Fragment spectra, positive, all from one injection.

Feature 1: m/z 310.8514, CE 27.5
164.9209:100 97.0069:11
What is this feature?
Reads as inorganic or metal-containing ion. A better scan would help confirm this. (p = 0.78). RT = 2084 s

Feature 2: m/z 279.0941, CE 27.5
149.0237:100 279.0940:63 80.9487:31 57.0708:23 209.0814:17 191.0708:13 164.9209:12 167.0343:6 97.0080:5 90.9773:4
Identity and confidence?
Tentative composition C18H16OP+. Much of the strong signal is not assigned to this ion. The spectrum may be mixed. RT = 2079 s

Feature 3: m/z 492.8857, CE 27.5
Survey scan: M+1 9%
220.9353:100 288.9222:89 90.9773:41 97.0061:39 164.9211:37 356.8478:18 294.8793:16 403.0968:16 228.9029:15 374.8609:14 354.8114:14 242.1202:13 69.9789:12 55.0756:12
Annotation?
Reads as inorganic or metal-containing ion. (p = 0.80). RT = 2079 s

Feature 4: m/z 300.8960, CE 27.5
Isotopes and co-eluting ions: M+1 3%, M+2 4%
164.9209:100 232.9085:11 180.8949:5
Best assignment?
Reads as inorganic or metal-containing ion. (p = 0.80). RT = 2078 s

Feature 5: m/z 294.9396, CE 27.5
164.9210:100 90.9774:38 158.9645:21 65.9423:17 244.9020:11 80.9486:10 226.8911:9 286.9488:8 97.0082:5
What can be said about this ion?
Reads as inorganic or metal-containing ion. A better scan would help confirm this. (p = 0.78) The spectrum may be mixed. RT = 2084 s

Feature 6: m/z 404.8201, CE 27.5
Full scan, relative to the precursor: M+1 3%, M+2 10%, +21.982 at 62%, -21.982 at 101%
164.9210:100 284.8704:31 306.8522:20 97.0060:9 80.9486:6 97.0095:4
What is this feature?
Reads as inorganic or metal-containing ion. (p = 0.80). RT = 2086 s

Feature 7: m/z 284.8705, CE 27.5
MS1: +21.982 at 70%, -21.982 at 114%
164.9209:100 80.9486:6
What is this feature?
Reads as inorganic or metal-containing ion. (p = 0.80). RT = 2083 s

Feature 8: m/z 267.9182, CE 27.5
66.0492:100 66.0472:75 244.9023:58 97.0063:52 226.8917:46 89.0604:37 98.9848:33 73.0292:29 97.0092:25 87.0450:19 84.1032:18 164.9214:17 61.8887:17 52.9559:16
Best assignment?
Reads as inorganic or metal-containing ion. A better scan would help confirm this. (p = 0.78) The spectrum may be mixed. RT = 2087 s

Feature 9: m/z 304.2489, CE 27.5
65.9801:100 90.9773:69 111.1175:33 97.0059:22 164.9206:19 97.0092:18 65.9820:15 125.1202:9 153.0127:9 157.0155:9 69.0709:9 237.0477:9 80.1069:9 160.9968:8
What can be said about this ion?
Tentative composition C16H34NO4+. A better scan would help confirm this. Much of the strong signal is not assigned to this ion. The spectrum may be mixed. RT = 2081 s

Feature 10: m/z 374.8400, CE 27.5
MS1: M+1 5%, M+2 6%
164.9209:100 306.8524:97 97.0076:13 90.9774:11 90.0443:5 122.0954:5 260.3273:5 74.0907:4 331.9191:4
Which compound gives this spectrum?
Reads as inorganic or metal-containing ion. (p = 0.80). RT = 2079 s

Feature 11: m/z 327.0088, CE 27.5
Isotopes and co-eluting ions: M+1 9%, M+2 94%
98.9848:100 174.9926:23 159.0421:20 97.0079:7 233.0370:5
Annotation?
Tentative composition C9H19Cl3O4P+. RT = 2083 s

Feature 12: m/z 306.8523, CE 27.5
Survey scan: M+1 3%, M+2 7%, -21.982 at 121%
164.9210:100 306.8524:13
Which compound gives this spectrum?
Reads as inorganic or metal-containing ion. (p = 0.80). RT = 2078 s

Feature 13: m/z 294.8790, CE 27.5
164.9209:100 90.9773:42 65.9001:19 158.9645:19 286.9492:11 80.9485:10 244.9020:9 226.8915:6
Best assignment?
Reads as inorganic or metal-containing ion. (p = 0.80) The spectrum may be mixed. RT = 2080 s

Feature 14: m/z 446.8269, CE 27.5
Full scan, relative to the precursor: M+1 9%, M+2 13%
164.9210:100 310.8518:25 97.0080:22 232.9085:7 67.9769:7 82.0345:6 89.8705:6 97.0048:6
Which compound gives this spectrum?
Reads as inorganic or metal-containing ion. (p = 0.80). RT = 2082 s

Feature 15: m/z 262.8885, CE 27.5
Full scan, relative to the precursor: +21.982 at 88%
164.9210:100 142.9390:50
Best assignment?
Reads as inorganic or metal-containing ion. (p = 0.80). RT = 2083 s

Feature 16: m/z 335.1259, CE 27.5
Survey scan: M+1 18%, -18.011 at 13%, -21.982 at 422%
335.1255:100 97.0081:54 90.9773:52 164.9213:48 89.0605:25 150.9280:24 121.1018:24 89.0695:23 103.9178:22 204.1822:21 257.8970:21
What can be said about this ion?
The ion is C19H20NaO4+. Another ion of the same compound would help confirm this. Much of the strong signal is not assigned to this ion. RT = 2081 s

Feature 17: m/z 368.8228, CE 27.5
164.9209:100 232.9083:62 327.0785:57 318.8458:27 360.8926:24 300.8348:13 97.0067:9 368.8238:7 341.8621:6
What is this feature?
Reads as inorganic or metal-containing ion. (p = 0.80) The spectrum may be mixed. RT = 2078 s

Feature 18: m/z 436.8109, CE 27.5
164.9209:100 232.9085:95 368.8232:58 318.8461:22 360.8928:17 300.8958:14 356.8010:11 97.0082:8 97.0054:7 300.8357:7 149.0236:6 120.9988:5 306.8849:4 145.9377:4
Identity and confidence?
Reads as inorganic or metal-containing ion. (p = 0.80) The spectrum may be mixed. RT = 2079 s

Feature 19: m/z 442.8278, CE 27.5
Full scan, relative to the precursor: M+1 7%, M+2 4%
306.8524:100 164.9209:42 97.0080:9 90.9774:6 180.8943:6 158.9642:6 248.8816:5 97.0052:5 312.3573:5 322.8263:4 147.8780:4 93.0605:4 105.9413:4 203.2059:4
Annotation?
Reads as inorganic or metal-containing ion. (p = 0.80). RT = 2086 s

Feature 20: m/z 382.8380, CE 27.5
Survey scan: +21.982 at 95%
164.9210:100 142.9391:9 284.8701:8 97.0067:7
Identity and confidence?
Reads as inorganic or metal-containing ion. (p = 0.80). RT = 2083 s

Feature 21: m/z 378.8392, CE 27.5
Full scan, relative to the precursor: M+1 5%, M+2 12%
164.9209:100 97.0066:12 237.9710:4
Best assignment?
Reads as inorganic or metal-containing ion. A better scan would help confirm this. (p = 0.78). RT = 2081 s

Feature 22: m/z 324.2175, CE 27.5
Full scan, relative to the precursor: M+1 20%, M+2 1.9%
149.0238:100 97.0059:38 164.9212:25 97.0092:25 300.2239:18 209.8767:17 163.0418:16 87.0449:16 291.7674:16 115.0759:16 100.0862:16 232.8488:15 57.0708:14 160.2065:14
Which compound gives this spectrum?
Tentative composition C18H30NO4+. Much of the strong signal is not assigned to this ion. RT = 2088 s

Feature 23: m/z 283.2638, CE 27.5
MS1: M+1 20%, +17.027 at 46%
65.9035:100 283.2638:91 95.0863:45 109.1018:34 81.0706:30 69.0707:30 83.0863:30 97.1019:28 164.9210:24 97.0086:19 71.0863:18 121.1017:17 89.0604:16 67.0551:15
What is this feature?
Likely formula C18H34O2 ([M+H]+, ion C18H35O2+). (p = 0.86). RT = 2086 s.
Annotated peaks: 67.0551 C5H7+; 69.0707 C5H9+; 71.0863 C5H11+; 81.0706 C6H9+; 83.0863 C6H11+; 95.0863 C7H11+; 97.1019 C7H13+; 109.1018 C8H13+; 121.1017 C9H13+; 283.2638 C18H35O2+ precursor

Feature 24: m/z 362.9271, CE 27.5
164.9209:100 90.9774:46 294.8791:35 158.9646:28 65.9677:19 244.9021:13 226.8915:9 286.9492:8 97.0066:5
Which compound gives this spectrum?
Reads as inorganic or metal-containing ion. (p = 0.80) The spectrum may be mixed. RT = 2083 s

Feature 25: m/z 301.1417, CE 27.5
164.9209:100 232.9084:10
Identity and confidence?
The ion is C16H22NaO4+. Another ion of the same compound would help confirm this. Much of the strong signal is not assigned to this ion. The spectrum may be mixed. RT = 2086 s

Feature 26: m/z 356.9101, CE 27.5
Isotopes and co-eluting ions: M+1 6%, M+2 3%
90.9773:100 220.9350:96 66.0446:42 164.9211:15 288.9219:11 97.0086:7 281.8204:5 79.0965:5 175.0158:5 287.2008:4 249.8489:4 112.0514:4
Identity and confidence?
Reads as inorganic or metal-containing ion. A better scan would help confirm this. (p = 0.78). RT = 2080 s

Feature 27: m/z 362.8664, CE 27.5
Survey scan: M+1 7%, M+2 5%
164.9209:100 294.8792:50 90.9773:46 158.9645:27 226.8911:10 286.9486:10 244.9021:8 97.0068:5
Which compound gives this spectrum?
Reads as inorganic or metal-containing ion. (p = 0.80). RT = 2080 s

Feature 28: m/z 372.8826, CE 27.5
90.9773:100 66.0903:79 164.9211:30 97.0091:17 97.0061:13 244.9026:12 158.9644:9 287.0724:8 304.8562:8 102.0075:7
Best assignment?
Reads as inorganic or metal-containing ion. A better scan would help confirm this. (p = 0.78) The spectrum may be mixed. RT = 2087 s

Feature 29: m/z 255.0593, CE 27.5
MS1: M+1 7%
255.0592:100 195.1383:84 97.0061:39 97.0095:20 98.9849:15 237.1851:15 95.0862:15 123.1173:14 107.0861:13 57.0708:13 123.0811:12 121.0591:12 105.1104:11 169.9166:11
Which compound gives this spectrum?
No confident match or formula. RT = 2083 s

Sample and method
Organism: Homo sapiens
MS platform: Thermo Q Exactive Orbitrap
Preparation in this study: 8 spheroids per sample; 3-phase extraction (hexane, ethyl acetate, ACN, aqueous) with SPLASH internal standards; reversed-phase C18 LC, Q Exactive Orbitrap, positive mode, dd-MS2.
Run details: extract: ACN phase; method: ACN phase; reversed phase C18; positive mode; treatment: adipogenic differentiation cocktail; time: day 19; strain: TERT-hWA; material: Adipocyte spheroids
Title: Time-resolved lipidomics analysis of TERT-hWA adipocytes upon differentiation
